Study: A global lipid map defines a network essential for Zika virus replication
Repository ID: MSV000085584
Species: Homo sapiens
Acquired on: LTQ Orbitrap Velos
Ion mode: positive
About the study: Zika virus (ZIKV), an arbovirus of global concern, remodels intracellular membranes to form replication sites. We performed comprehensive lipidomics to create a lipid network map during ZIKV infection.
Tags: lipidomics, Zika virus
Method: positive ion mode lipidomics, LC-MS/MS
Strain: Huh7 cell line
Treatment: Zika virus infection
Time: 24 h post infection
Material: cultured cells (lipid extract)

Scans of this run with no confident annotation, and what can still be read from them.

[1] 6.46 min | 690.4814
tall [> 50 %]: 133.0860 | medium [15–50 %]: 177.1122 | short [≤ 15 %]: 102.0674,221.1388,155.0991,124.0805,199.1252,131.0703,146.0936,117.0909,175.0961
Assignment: Fragments with one fitting formula: 133.0860 C6H13O3+, 131.0703 C6H11O3+, 117.0909 C6H13O2+. Often a marker: 133.0860 (polyethylene glycol unit); isomers are possible.

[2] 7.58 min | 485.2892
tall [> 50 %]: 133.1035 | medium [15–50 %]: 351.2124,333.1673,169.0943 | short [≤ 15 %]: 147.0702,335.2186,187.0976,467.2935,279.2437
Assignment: Best ion formula, uncertain: C29H41O6+. Much of the strong signal is not assigned to this ion.

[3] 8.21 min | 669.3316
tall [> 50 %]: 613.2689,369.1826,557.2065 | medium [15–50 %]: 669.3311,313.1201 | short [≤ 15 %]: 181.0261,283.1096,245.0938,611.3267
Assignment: Mass differences fit C4H8 to 613.2689. Candidate ion formulas, none certain: C41H50O6P+ 0.08.

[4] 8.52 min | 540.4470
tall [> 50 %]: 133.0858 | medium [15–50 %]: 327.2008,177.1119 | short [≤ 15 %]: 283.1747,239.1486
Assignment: [M+NH4]+ of C28H58O8; a weak lead is CCCCCCCCCCCCCCOCCOCCOCCOCCOCCOCCOCCO or something close to it. Confidence 0.51.
Chance of each structure for C28H58O8 [M+NH4]+: CCCCCCCCCCCCCCOCCOCCOCCOCCOCCOCCOCCO (51%) | CCCCCCCCCCCCC(C)OCCOCCOCCOCCOCCOCCOCCO (in silico) (3%) | other (46%)
Peak assignments: m/z 327.2008 C14H31O8+ | m/z 283.1747 C12H27O7+ | m/z 239.1486 C10H23O6+

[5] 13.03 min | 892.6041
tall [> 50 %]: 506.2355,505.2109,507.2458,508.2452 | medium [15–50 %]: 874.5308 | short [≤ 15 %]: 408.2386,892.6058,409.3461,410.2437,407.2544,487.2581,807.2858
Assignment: Best ion formula, uncertain: C50H87NO10P+.

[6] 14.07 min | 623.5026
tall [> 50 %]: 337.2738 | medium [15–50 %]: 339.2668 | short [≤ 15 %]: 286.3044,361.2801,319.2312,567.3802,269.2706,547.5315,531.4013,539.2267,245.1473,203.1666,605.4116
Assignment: Best ion formula, uncertain: C41H67O4+. Confidence 0.76.
Peak assignments: m/z 339.2668 C24H35O+ | m/z 337.2738 C21H37O3+

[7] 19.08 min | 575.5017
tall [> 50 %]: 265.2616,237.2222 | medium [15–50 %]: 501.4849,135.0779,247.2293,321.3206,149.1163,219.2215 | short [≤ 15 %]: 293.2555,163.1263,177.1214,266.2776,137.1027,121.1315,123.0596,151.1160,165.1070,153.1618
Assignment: Best ion formula, uncertain: C37H67O4+.

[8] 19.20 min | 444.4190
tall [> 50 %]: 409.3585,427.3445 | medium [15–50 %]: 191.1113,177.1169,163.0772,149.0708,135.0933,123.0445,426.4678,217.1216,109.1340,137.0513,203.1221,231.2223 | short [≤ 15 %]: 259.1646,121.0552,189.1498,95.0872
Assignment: The ion is C30H54NO+. A better scan would help confirm this. Much of the strong signal is not assigned to this ion.

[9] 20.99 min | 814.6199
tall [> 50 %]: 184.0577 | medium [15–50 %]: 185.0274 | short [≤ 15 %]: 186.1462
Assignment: Best ion formula, uncertain: C46H87NO8P+. The selected precursor is its M+2 isotope peak.

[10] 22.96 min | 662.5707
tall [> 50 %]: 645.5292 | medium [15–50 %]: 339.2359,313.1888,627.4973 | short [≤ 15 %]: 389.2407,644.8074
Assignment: The ion is C41H76NO5+. A better scan would help confirm this.

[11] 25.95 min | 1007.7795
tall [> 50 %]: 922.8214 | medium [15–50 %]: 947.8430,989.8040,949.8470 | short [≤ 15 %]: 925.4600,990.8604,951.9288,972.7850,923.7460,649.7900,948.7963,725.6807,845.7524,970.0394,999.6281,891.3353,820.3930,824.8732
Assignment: The ion is C65H103N2O6+. Another ion of the same compound would help confirm this.

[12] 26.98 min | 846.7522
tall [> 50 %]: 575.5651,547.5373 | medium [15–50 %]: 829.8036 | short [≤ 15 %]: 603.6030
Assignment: Best ion formula, uncertain: C53H100NO6+. A better scan would help confirm this. Confidence 0.77.

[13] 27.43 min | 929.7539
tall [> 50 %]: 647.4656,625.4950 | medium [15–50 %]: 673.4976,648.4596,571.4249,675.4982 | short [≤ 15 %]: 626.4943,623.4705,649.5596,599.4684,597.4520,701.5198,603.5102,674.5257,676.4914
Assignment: Best ion formula, uncertain: C59H102NaO6+.
Peak assignments: m/z 647.4656 C40H64NaO5+ | m/z 625.4950 C42H66NaO2+ | m/z 603.5102 C40H68NaO2+ | m/z 599.4684 C38H63O5+ | m/z 597.4520 C38H61O5+

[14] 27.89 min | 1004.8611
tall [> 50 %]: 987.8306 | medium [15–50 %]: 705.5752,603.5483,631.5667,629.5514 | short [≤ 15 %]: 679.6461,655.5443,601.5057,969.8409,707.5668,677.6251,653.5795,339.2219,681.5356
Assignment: Best ion formula, uncertain: C65H114NO6+.

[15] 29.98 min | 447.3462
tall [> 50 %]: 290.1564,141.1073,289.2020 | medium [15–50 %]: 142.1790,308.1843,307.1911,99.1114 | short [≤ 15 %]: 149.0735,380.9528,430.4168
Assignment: Best ion formula, uncertain: C28H47O4+. Much of the strong signal is not assigned to this ion.

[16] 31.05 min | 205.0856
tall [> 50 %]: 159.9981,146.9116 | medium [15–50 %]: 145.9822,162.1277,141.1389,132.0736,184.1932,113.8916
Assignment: No annotation.
